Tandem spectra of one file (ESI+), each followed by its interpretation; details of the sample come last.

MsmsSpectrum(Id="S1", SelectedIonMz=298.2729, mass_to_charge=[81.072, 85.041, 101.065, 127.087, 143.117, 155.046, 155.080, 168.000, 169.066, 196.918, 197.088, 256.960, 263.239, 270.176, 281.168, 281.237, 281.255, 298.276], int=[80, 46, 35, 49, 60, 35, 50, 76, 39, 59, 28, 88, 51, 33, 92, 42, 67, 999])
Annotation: Best ion formula, uncertain: C18H36NO2+. Retention time: 1.9 min.

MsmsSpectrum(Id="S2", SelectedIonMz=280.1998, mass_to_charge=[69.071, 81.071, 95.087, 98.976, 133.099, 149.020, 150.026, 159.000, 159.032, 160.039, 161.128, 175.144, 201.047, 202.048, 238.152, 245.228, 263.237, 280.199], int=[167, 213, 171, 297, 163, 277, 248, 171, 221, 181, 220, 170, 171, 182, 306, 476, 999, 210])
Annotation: Neutral losses: C3H6 to 238.152. Formula: undetermined. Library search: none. Retention time: 2.3 min.

MsmsSpectrum(Id="S3", SelectedIonMz=583.3895, mass_to_charge=[219.174, 442.264, 525.374, 583.385], int=[999, 34, 195, 741], annotation=["C15H23O+", "", "", "precursor"])
Annotation: Best ion formula, uncertain: C33H51N4O5+. Estimated probability 0.57. Retention time: 2.5 min.
Candidates for C33H47N3O5 [M+NH4]+, with the chance of each: CC(C)(C)c1cc(Cn2c(=O)[nH]c(=O)n(Cc3cc(C(C)(C)C)c(O)c(C(C)(C)C)c3)c2=O)cc(C(C)(C)C)c1O: 46%; none of these: 54%

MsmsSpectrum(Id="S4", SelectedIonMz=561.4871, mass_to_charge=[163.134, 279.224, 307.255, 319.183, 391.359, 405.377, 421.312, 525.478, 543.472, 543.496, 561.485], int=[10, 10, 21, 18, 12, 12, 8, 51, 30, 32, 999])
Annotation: Best ion formula, uncertain: C36H65O4+. Retention time: 2.7 min.

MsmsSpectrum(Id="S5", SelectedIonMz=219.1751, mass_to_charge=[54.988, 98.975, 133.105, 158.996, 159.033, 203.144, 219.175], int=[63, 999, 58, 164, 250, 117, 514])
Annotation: Best ion formula, uncertain: C15H23O+. This scan alone may not settle the call. Much of the strong signal is not assigned to this ion. Retention time: 3.4 min.

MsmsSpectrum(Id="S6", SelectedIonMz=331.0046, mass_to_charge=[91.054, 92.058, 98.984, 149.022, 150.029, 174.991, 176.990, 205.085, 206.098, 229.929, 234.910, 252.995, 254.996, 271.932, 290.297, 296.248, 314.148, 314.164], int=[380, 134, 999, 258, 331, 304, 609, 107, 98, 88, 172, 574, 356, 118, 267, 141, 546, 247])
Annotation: Neutral losses: C3H9N to 271.932. Fragments with one fitting formula: 91.054 C7H7+. Possible markers: 91.054 (benzyl or tropylium). Formula: undetermined. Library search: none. Retention time: 3.4 min.

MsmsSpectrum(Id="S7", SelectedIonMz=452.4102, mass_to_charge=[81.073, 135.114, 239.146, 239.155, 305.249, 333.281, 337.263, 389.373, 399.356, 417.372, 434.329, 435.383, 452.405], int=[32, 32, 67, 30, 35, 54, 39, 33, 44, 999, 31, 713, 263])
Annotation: Neutral losses: NH3 to 435.383, H2O + NH3 to 417.372. Tentative formulas, best first: C28H54NO3+ (50% of fragment height). Assuming C28H54NO3+: main product ions: 435.383 C28H51O3+, 417.372 C28H49O2+. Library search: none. Retention time: 3.9 min.

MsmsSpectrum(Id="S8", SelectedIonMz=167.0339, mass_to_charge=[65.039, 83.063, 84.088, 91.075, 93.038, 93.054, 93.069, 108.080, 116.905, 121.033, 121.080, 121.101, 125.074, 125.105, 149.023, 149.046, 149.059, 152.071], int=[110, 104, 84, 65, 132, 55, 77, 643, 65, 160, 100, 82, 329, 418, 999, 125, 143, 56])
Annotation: Best ion formula, uncertain: C8H7O4+. Retention time: 4.1 min.

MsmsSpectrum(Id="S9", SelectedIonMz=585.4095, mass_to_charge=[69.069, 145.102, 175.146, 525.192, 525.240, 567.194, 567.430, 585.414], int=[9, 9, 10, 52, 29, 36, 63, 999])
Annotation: Fragments with one fitting formula: 145.102 C11H13+, 69.069 C5H9+. Formula: undetermined. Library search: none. Retention time: 4.5 min.

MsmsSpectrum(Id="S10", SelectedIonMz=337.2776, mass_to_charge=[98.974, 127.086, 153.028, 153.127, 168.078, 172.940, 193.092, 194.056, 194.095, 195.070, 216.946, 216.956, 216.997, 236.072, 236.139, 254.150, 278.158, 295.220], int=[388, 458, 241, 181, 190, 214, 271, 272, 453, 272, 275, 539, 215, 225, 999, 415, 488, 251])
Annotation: Formula: undetermined. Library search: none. Retention time: 4.6 min.

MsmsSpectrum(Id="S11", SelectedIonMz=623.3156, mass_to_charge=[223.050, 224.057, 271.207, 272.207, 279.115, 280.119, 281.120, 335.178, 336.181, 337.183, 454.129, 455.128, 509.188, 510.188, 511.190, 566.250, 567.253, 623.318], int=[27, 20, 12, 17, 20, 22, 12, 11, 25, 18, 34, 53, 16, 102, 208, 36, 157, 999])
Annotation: Best ion formula, uncertain: C33H51O7P2+. What was isolated is the M+2 isotope of that ion. Retention time: 4.8 min.

MsmsSpectrum(Id="S12", SelectedIonMz=719.5692, mass_to_charge=[184.073, 447.342, 465.346, 701.568, 719.569], int=[413, 17, 173, 51, 999], annotation=["C5H15NO4P+", "", "C23H50N2O5P+", "", "precursor"])
Annotation: Likely formula C39H79N2O7P ([M+H]+, ion C39H80N2O7P+). Estimated probability 0.90. Retention time: 4.8 min.

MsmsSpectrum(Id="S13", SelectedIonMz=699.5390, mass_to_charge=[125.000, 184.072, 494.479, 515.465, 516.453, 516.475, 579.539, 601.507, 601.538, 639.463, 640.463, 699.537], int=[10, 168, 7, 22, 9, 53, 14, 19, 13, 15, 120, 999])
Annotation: Best ion formula, uncertain: C39H76N2O6P+. Retention time: 5.0 min.

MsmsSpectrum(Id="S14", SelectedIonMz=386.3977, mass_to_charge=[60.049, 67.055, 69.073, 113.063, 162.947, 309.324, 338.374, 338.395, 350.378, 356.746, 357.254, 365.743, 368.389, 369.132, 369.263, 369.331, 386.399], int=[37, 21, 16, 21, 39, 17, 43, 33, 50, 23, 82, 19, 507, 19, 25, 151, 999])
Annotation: Tentative formulas, best first: C24H52NO2+ (27% of fragment height). Top candidate: [M+H]+ of C24H51NO2. Assuming C24H52NO2+: fragments: 368.389 C24H50NO+, 350.378 C24H48N+, 67.055 C5H7+. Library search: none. Retention time: 5.1 min.

MsmsSpectrum(Id="S15", SelectedIonMz=872.5750, mass_to_charge=[689.512, 698.529, 812.510, 813.505, 869.794, 872.580], int=[131, 6, 11, 192, 13, 999], annotation=["", "", "", "C45H75NaO9P+ loss of C3H9N", "", "precursor"])
Annotation: Likely the lipid PC 40:6;O (C48H84NO9P, [M+Na]+). Estimated probability 0.82. Retention time: 5.2 min.

MsmsSpectrum(Id="S16", SelectedIonMz=698.5552, mass_to_charge=[262.253, 280.267, 337.271, 500.489, 502.488, 515.458, 518.488, 536.506, 639.446, 639.465, 663.500, 680.541], int=[495, 73, 34, 106, 37, 130, 371, 65, 99, 45, 96, 999], annotation=["C18H32N+", "", "", "", "", "", "", "C34H66NO3+", "", "", "", "C40H74NO7+ loss of H2O"])
Annotation: Tentatively the lipid HexCer 34:2;O2 (C40H75NO8, [M+H]+). Estimated probability 0.51. Retention time: 5.6 min.

MsmsSpectrum(Id="S17", SelectedIonMz=928.5882, mass_to_charge=[184.074, 651.533, 651.581, 824.513, 868.505, 911.559, 911.583, 925.557], int=[41, 999, 107, 60, 144, 42, 260, 64], annotation=["C5H15NO4P+", "", "", "", "C46H77O13P+•", "C49H84O13P+ loss of NH3", "C49H86NO12P+•", ""])
Annotation: The ion is C49H87NO13P+. This scan alone may not settle the call. Estimated probability 0.95. Retention time: 5.8 min.

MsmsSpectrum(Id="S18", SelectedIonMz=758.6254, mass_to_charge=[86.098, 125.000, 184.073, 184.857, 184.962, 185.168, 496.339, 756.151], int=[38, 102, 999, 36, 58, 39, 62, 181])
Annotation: Best ion formula, uncertain: C43H86N2O6P+. What was isolated is the M+1 isotope of that ion. Estimated probability 0.50. Retention time: 6.2 min.

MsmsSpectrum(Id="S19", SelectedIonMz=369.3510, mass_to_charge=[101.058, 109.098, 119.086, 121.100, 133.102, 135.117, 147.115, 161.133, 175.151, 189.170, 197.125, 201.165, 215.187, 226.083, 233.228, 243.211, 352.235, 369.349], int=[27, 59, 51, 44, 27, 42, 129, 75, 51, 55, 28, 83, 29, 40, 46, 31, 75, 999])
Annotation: The ion is C27H45+. This scan alone may not settle the call. Retention time: 7.7 min.

MsmsSpectrum(Id="S20", SelectedIonMz=845.7169, mass_to_charge=[184.072, 786.547, 787.667], int=[175, 49, 999], annotation=["C9H12O4+•", "", "C46H91O9+ loss of C2H6N2"])
Annotation: Tentatively the lipid HexCer 42:1;O3 (C48H93NO9, [M+NH4]+). Estimated probability 0.59. Retention time: 7.8 min.

MsmsSpectrum(Id="S21", SelectedIonMz=602.5860, mass_to_charge=[236.236, 250.250, 254.247, 262.254, 264.267, 280.256, 280.272, 280.289, 567.506, 567.528, 584.581, 600.658, 602.585], int=[121, 27, 18, 208, 54, 22, 8, 9, 6, 18, 70, 6, 999], annotation=["C16H30N+", "", "C16H32NO+", "C18H32N+", "C18H34N+", "", "", "", "", "", "", "", "precursor"])
Annotation: Tentatively the lipid Cer 40:2;O2 (C40H77NO3, [M+H-H2O]+). Estimated probability 0.62. Retention time: 8.0 min.

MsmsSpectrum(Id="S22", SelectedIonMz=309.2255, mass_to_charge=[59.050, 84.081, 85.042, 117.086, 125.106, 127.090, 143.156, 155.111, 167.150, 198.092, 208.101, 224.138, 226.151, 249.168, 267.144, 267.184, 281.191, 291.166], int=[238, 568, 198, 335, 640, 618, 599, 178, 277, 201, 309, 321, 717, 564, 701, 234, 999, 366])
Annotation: Fragments with one fitting formula: 84.081 C5H10N+, 59.050 C3H7O+. Possible markers: 84.081 (lysine or pipecolate immonium). Formula: undetermined. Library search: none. Retention time: 8.2 min.

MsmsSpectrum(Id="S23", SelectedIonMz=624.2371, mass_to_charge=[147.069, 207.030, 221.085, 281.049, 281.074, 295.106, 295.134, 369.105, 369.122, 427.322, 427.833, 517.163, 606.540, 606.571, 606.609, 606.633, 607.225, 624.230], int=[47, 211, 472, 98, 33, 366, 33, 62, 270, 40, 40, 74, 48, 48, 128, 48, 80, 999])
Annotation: Likely siloxane background ion. Estimated probability 0.95. Retention time: 8.2 min.

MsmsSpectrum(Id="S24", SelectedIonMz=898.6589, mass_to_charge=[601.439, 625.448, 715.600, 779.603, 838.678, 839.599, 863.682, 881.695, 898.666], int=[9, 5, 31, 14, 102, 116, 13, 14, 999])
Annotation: Best ion formula, uncertain: C52H94NNaO7P+. This scan alone may not settle the call. Retention time: 8.5 min.

MsmsSpectrum(Id="S25", SelectedIonMz=926.7400, mass_to_charge=[293.211, 575.503, 599.500, 601.535, 609.451, 627.463, 629.479, 631.487, 631.512, 743.631, 867.616, 891.715, 909.709], int=[121, 60, 378, 37, 41, 163, 999, 128, 44, 33, 172, 135, 241], annotation=["C18H29O3+", "", "", "", "C37H62NaO5+", "C37H64NaO6+", "", "C37H68NaO6+", "C36H71O8+", "", "", "", "C55H98NaO8+ loss of NH3"])
Annotation: Best ion formula, uncertain: C55H101NNaO8+. This ion alone may not settle the call. Estimated probability 0.80. Retention time: 8.5 min.

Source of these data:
Organism listed for the study: Homo sapiens
Data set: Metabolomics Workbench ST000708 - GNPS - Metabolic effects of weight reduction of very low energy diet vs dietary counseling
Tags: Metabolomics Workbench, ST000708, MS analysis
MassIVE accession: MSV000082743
